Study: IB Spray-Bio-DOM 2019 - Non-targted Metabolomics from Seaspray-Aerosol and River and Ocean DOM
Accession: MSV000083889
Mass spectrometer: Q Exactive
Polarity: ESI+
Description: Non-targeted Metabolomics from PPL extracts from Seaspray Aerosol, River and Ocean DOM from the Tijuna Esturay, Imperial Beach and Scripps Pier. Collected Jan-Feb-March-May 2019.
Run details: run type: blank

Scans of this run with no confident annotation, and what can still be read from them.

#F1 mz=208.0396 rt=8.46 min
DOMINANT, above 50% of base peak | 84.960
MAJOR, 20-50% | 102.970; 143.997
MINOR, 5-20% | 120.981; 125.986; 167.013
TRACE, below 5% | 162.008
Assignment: Likely calcium adduct ion: CaC7H10N3O2+.

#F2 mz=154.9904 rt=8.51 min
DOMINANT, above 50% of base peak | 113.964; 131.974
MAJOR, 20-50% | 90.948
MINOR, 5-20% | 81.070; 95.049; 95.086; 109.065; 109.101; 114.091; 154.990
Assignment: Likely iron adduct ion: FeC4H7N2O+.

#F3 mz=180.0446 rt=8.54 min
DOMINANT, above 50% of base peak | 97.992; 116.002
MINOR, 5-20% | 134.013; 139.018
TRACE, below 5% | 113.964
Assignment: Likely calcium adduct ion: CaC6H10N3O+.

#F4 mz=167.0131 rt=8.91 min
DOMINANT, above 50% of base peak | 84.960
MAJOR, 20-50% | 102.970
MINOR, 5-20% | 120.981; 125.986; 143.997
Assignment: Reads as inorganic or metal-containing ion.

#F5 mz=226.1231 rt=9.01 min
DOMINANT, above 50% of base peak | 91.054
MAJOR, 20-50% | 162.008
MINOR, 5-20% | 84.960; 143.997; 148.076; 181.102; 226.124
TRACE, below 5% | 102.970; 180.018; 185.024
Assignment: Ion formula probably C15H16NO+.

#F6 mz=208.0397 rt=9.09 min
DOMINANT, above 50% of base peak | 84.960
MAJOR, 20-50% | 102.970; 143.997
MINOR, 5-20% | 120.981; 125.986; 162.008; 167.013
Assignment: Likely calcium adduct ion: CaC7H10N3O2+.

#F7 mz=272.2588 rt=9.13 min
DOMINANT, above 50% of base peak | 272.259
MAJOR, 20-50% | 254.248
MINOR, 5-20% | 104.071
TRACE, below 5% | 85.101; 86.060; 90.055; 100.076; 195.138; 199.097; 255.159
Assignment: Neutral losses: H2O to 254.248. Likely formula C16H33NO2 ([M+H]+, ion C16H34NO2+). This scan alone may not settle the call.

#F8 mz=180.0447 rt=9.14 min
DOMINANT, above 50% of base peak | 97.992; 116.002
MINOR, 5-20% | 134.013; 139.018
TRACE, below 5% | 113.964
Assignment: Likely calcium adduct ion: CaC6H10N3O+.

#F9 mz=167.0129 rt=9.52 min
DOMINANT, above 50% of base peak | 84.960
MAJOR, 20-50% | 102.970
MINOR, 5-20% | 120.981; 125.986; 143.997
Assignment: Reads as inorganic or metal-containing ion.

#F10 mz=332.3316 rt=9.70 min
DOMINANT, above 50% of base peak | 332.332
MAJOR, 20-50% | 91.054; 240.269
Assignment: [M]+ of C23H42N: Benzyl-dimethyl-tetradecylammonium, CCCCCCCCCCCCCC[N+](C)(C)Cc1ccccc1, or an isomer much like it. Class: Benzene and substituted derivatives.
Chance of each structure for C23H42N [M]+: Benzyl-dimethyl-tetradecylammonium, CCCCCCCCCCCCCC[N+](C)(C)Cc1ccccc1 97% | none of these 3%

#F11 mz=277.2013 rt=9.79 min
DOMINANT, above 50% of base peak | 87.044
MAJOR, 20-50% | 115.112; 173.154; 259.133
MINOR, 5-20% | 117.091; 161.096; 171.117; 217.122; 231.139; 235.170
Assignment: Likely formula C14H28O5 ([M+H]+, ion C14H29O5+).

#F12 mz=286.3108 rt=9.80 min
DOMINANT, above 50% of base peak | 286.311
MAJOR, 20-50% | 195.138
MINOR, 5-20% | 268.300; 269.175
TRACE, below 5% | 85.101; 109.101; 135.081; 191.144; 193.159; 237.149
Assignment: Neutral losses: H2O to 268.300. Ion formula probably C18H40NO+.

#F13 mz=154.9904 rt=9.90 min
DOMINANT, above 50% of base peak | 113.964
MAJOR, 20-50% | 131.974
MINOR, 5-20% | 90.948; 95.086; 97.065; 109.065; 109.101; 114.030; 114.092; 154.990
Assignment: Likely iron adduct ion: FeC4H7N2O+.

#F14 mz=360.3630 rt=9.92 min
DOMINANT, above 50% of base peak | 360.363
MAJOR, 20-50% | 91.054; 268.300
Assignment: Likely Cetalkonium, CCCCCCCCCCCCCCCC[N+](C)(C)Cc1ccccc1 or a close isomer (C25H46N, [M]+). Class: Benzene and substituted derivatives.
Chance of each structure for C25H46N [M]+: Cetalkonium, CCCCCCCCCCCCCCCC[N+](C)(C)Cc1ccccc1 71% | benzyl(trihexyl)azanium, CCCCCC[N+](CCCCCC)(CCCCCC)Cc1ccccc1 5% | benzyl-ethyl-methyl-pentadecylazanium, CCCCCCCCCCCCCCC[N+](C)(CC)Cc1ccccc1 4% | none of these 20%

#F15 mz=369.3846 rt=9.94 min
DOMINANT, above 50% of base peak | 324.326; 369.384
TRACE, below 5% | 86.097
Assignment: Neutral losses: C2H7N to 324.326. Likely Stearamidopropyl dimethylamine, CCCCCCCCCCCCCCCCCC(=O)NCCCN(C)C or a close isomer (C23H48N2O, [M+H]+). Class: Fatty Acyls.
Chance of each structure for C23H48N2O [M+H]+: Stearamidopropyl dimethylamine, CCCCCCCCCCCCCCCCCC(=O)NCCCN(C)C 81% | none of these 19%

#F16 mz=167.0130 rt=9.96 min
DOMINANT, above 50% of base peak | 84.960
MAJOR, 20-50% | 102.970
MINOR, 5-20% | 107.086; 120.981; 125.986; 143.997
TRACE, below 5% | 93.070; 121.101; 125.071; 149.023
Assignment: Reads as inorganic or metal-containing ion.

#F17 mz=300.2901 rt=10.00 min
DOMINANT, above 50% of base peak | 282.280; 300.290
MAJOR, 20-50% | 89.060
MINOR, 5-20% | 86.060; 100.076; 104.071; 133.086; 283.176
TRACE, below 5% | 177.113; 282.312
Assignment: Neutral losses: H2O to 282.280. A weak lead: SPB 18:1;O2, C18H37NO2, [M+H]+.

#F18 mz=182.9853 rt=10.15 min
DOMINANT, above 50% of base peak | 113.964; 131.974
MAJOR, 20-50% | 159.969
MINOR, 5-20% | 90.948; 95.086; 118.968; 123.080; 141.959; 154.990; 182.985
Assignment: Reads as inorganic or metal-containing ion. This scan alone may not settle the call.

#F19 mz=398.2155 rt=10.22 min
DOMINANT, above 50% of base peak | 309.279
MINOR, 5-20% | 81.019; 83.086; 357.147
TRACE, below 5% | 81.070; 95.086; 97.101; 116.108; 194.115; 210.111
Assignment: Ion formula probably C18H33NNaO7+. This ion alone may not settle the call. Some main peaks are unassigned, so the spectrum may be mixed.

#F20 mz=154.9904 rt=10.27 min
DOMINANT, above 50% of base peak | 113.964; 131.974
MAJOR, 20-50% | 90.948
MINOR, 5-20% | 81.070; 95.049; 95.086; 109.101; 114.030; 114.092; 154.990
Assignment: Likely iron adduct ion: FeC4H7N2O+.

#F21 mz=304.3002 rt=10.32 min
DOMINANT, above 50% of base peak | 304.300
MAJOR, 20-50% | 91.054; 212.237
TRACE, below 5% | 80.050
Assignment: Likely formula C21H38N ([M]+, ion C21H38N+). Class: Benzene and substituted derivatives.
Chance of each structure for C21H38N [M]+: Benzododecinium, CCCCCCCCCCCC[N+](C)(C)Cc1ccccc1 30% | benzyl-dodecan-2-yl-dimethylazanium, CCCCCCCCCCC(C)[N+](C)(C)Cc1ccccc1 5% | none of these 65%

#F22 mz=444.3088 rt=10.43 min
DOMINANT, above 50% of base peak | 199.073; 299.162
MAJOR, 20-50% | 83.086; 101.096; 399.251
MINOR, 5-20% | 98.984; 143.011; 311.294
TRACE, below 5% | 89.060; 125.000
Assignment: Neutral losses: C2H7N to 399.251. Likely formula C20H43O7P ([M+NH4]+, ion C20H47NO7P+).
Chance of each structure for C20H43O7P [M+NH4]+: CCCCCCOCCOP(=O)(OCCOCCCC)OCCOCCCC (in silico) 10% | none of these 90%

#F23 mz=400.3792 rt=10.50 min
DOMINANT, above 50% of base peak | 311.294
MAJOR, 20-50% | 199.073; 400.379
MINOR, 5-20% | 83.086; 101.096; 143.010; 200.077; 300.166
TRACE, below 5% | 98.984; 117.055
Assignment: Tentatively 2-hydroxyethyl-dimethyl-(2-octadecanoyloxyethyl)azanium, CCCCCCCCCCCCCCCCCC(=O)OCC[N+](C)(C)CCO or a related isomer (C24H50NO3, [M]+).
Chance of each structure for C24H50NO3 [M]+: 2-hydroxyethyl-dimethyl-(2-octadecanoyloxyethyl)azanium, CCCCCCCCCCCCCCCCCC(=O)OCC[N+](C)(C)CCO 53% | none of these 47%

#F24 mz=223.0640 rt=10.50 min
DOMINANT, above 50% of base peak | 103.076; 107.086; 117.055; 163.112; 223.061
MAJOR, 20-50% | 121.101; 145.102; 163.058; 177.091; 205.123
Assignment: Small ions: 117.055 C5H9O3+, 107.086 C8H11+, 103.076 C5H11O2+.

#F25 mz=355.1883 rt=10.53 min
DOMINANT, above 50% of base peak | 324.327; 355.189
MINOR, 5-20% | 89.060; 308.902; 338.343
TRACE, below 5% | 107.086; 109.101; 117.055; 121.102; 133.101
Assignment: Ion formula probably C20H28NaO4+. The call may need more than this one scan.

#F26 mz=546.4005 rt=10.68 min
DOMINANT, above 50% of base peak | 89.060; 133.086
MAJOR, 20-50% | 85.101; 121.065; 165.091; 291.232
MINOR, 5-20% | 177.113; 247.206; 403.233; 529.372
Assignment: Tentatively CCCCCCCCCc1ccc(OCCOCCOCCOCCOCCOCCOCCO)cc1 or a related isomer (C29H52O8, [M+NH4]+). Class: Benzene and substituted derivatives.
Chance of each structure for C29H52O8 [M+NH4]+: CCCCCCCCCc1ccc(OCCOCCOCCOCCOCCOCCOCCO)cc1 22% | CCCCCCC(C)(C)c1ccc(OCCOCCOCCOCCOCCOCCOCCO)cc1 18% | none of these 60%

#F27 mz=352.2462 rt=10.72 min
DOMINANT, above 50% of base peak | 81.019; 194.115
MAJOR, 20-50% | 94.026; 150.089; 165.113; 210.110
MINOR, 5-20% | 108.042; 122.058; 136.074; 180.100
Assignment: Likely formula C18H35NO4 ([M+Na]+, ion C18H35NNaO4+).
Chance of each structure for C18H35NO4 [M+Na]+: CCCCCCCCC1OOC(CCCCCCCC(N)=O)O1 (in silico) 19% | none of these 81%

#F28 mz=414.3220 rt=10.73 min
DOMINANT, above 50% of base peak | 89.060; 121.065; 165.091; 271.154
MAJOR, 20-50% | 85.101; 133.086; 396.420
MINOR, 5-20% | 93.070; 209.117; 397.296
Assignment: Neutral losses: NH3 to 397.296. Likely formula C23H40O5 ([M+NH4]+, ion C23H44NO5+).
Chance of each structure for C23H40O5 [M+NH4]+: CCCCCCC(C)(C)c1ccc(OCCOCCOCCOCCO)cc1 30% | none of these 70%

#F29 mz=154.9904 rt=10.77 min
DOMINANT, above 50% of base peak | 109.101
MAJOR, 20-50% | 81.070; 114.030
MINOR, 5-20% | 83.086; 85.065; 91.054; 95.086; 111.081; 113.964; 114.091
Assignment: Likely iron adduct ion: FeC4H7N2O+. This scan alone may not settle the call.

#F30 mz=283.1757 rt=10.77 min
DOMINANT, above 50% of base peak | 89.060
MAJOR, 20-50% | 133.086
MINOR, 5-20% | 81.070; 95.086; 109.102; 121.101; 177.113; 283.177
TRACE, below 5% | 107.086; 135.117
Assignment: Likely Hexaethylene glycol, OCCOCCOCCOCCOCCOCCO or a close isomer (C12H26O7, [M+H]+).
Chance of each structure for C12H26O7 [M+H]+: Hexaethylene glycol, OCCOCCOCCOCCOCCOCCO 34% | none of these 66%

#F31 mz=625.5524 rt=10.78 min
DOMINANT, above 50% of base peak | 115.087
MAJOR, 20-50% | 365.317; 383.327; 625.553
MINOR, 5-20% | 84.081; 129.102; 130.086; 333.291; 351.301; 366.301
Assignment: Likely formula C37H72N2O5 ([M+H]+, ion C37H73N2O5+). Class: Carboxylic acids and derivatives.
Chance of each structure for C37H72N2O5 [M+H]+: Ornithine-containing lipid, CC(C)CCCCCCCCCCCC(=O)OC(CCCCCCCCCCCC(C)C)CC(=O)NC(CCCN)C(=O)O 14% | CCCCCCCCCCCCCCCC(=O)OC(CCCCCCCC)CCCCCCC(=O)NC(CCCN)C(=O)O 4% | none of these 82%

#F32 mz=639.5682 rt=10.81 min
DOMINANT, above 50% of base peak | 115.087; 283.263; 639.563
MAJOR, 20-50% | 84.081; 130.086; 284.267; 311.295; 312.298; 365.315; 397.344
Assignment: Small ions: 130.086 C6H12NO2+, 115.087 C5H11N2O+, 84.081 C5H10N+. Commonly read as 84.081 (lysine or pipecolate immonium), though other structures fit.

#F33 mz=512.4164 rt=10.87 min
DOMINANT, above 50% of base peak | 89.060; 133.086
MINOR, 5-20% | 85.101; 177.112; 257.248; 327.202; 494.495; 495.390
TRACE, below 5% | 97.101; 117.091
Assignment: Neutral losses: NH3 to 495.390. Likely Dodecylheptaglycol, CCCCCCCCCCCCOCCOCCOCCOCCOCCOCCOCCO or a close isomer (C26H54O8, [M+NH4]+).
Chance of each structure for C26H54O8 [M+NH4]+: Dodecylheptaglycol, CCCCCCCCCCCCOCCOCCOCCOCCOCCOCCOCCO 70% | none of these 30%

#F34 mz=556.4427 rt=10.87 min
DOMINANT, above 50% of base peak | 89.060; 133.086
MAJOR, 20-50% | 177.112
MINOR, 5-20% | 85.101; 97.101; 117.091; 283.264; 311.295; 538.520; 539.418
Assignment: Tentatively Octaethylene glycol monododecyl ether, CCCCCCCCCCCCOCCOCCOCCOCCOCCOCCOCCOCCO or a related isomer (C28H58O9, [M+NH4]+).
Chance of each structure for C28H58O9 [M+NH4]+: Octaethylene glycol monododecyl ether, CCCCCCCCCCCCOCCOCCOCCOCCOCCOCCOCCOCCO 56% | none of these 44%
